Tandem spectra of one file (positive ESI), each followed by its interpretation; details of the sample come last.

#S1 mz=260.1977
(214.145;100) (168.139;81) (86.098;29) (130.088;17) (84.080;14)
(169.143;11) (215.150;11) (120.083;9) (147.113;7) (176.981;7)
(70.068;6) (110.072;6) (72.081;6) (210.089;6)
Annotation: Candidate ion formulas, none certain: C12H26N3O3+ (59% of fragment height). By mass alone: 147.113 C6H15N2O2+, 130.088 C6H12NO2+, 86.098 C5H12N+, 84.080 C5H10N+, 72.081 C4H10N+. Observed at 48 s.

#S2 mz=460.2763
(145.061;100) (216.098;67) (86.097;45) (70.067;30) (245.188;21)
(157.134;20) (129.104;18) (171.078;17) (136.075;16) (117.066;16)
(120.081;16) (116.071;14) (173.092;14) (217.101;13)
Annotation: By mass alone: 145.061 C5H9N2O3+, 120.081 C8H10N+, 116.071 C5H10NO2+, 86.097 C5H12N+. Observed at 194 s.

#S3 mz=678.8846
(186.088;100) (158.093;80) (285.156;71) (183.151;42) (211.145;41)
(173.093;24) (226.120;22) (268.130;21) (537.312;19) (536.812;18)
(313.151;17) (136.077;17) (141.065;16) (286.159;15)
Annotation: By mass alone: 173.093 C7H13N2O3+, 158.093 C6H12N3O2+, 136.077 C8H10NO+. Observed at 216 s.

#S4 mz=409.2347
(191.107;100) [C12H15O2+] (371.259;21) (353.249;18) (409.231;14) (213.165;11) [C16H21+]
(147.117;10) [C11H15+] (335.238;10) [C24H31O+] (192.111;9) (162.112;9) (211.149;9) [C16H19+]
(199.147;7) (145.103;7) [C11H13+] (197.132;6) (159.117;6) [C12H15+]
Annotation: Tentative composition C24H34NaO4+. Another ion of the same compound would help confirm this. Estimated probability 0.52. Observed at 283 s.

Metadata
Source: Acinonyx jubatus
Instrument: maXis
Health: healthy
Material: feces
Method: C18 positive ESI maXis
Treatment: original diet (Special Beef)
Project: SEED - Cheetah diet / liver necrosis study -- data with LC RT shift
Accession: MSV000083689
